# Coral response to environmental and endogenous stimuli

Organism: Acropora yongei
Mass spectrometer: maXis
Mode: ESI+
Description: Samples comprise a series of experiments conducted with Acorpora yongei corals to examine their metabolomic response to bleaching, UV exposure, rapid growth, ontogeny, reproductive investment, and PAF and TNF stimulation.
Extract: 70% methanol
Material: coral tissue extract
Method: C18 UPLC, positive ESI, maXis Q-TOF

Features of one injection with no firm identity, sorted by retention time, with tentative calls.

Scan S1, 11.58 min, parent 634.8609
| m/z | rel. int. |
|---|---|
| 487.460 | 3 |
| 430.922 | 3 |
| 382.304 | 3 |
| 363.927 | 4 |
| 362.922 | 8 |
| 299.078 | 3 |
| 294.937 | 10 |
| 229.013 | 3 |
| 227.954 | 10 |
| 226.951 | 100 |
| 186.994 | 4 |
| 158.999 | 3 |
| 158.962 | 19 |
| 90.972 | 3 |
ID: Reads as inorganic or metal-containing ion.

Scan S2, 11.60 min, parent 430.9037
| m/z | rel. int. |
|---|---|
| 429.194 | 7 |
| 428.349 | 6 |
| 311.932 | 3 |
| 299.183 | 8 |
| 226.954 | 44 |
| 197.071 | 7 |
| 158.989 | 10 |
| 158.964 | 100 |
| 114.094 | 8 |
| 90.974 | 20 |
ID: Reads as inorganic or metal-containing ion.

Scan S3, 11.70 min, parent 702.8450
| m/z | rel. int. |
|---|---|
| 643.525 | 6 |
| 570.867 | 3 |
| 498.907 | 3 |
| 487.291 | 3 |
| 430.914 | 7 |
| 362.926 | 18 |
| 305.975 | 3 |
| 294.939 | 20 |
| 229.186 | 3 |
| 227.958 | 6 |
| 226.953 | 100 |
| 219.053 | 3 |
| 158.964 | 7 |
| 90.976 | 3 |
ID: Probably not a sample metabolite as such: salt cluster ion, C7H9N2O21Na9K+.

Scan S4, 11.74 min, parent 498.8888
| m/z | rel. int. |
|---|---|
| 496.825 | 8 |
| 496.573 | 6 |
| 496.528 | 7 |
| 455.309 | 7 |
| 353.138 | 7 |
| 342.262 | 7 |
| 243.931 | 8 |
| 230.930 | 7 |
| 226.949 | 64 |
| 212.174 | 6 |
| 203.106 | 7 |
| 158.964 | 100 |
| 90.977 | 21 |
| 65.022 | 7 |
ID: Reads as inorganic or metal-containing ion.

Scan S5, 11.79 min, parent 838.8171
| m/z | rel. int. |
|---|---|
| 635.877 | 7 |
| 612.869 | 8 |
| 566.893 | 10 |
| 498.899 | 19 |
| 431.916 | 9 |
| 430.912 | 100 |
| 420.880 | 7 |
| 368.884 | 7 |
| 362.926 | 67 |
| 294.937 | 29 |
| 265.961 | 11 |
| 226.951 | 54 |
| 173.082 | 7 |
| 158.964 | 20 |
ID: Probably not a sample metabolite as such: salt cluster ion, C9H11N2O25Na11K+. This scan alone may not settle the call.

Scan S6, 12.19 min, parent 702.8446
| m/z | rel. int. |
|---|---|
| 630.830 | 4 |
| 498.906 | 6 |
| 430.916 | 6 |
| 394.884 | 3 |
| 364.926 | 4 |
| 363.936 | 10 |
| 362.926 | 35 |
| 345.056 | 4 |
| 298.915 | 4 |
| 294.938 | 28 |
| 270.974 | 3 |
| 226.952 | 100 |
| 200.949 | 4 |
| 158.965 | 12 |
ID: Probably not a sample metabolite as such: salt cluster ion, C7H9N2O21Na9K+.

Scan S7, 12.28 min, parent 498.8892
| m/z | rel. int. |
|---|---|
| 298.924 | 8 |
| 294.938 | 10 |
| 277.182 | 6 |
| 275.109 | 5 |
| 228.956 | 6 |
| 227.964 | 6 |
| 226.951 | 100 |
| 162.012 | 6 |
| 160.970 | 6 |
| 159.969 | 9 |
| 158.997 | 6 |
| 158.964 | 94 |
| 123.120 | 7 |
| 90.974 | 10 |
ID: Reads as inorganic or metal-containing ion.

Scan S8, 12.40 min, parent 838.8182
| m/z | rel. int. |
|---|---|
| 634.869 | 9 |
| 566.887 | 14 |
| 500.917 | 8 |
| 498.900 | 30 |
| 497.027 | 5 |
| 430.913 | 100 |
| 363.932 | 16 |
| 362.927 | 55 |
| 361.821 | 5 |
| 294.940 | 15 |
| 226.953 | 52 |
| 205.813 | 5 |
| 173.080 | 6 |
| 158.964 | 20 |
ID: Probably not a sample metabolite as such: salt cluster ion, C9H11N2O25Na11K+.

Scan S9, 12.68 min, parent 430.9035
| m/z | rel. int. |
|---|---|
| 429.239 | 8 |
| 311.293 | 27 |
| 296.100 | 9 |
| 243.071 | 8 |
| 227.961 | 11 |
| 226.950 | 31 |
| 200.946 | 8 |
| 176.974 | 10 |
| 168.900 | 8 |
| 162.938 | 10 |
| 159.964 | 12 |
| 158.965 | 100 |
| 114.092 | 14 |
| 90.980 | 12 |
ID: Reads as inorganic or metal-containing ion.

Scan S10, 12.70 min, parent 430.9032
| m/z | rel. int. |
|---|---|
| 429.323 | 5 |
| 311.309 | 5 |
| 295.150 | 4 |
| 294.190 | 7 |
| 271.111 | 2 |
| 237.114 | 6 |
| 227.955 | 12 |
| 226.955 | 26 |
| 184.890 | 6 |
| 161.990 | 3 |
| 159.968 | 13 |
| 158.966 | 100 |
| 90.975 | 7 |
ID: Reads as inorganic or metal-containing ion.

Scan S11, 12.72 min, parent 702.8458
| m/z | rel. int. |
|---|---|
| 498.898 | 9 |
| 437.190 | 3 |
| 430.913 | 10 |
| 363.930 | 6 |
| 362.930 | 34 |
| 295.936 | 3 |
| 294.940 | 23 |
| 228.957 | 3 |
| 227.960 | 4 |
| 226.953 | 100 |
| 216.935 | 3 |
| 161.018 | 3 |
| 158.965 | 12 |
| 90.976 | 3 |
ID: Probably not a sample metabolite as such: salt cluster ion, C7H9N2O21Na9K+.

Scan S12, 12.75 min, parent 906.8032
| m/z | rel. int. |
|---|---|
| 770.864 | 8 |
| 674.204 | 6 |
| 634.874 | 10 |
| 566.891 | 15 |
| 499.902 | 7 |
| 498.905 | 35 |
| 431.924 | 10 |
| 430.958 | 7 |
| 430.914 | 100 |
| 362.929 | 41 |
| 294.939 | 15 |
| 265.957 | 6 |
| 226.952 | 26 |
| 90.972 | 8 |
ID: Probably not a sample metabolite as such: salt cluster ion, C10H15O27S2Na12+.

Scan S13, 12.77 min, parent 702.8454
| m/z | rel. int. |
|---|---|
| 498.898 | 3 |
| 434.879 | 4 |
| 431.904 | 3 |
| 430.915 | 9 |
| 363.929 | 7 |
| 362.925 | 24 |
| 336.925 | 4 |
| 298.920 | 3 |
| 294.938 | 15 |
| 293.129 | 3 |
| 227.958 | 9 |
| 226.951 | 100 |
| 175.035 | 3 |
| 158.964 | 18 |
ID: Probably not a sample metabolite as such: salt cluster ion, C7H9N2O21Na9K+.

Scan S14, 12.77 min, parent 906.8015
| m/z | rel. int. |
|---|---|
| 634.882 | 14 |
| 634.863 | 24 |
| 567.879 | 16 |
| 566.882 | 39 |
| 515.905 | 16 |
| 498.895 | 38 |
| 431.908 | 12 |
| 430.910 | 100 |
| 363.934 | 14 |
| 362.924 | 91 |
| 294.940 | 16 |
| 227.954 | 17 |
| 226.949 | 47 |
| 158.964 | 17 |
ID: Probably not a sample metabolite as such: salt cluster ion, C10H15O27S2Na12+. This scan alone may not settle the call.

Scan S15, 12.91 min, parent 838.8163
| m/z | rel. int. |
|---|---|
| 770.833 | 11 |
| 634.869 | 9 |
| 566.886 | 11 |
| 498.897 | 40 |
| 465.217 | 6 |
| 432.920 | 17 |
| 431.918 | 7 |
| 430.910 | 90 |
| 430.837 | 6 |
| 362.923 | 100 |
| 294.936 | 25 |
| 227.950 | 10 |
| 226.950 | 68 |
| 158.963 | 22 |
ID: Probably not a sample metabolite as such: salt cluster ion, C9H11N2O25Na11K+.

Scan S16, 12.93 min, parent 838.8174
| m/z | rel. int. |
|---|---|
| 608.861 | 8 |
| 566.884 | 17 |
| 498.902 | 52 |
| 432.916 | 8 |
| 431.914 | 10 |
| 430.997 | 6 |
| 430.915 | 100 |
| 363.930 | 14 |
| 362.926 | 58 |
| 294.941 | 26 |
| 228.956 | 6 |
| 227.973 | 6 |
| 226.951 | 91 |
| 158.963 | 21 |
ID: Probably not a sample metabolite as such: salt cluster ion, C9H11N2O25Na11K+.

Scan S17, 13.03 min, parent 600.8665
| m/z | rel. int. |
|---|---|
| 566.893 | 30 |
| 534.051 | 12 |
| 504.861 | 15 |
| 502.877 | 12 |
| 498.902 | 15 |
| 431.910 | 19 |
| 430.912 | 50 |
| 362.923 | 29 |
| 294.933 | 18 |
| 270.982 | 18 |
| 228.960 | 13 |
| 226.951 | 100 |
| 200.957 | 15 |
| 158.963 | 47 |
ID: Reads as inorganic or metal-containing ion. This scan alone may not settle the call.

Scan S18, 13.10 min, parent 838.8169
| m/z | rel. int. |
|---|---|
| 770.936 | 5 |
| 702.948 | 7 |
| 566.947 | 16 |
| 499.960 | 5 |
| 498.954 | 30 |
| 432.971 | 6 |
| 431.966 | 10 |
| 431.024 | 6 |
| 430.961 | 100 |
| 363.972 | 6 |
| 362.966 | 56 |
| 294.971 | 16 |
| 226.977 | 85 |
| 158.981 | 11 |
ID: Probably not a sample metabolite as such: salt cluster ion, C9H11N2O25Na11K+. This scan alone may not settle the call.
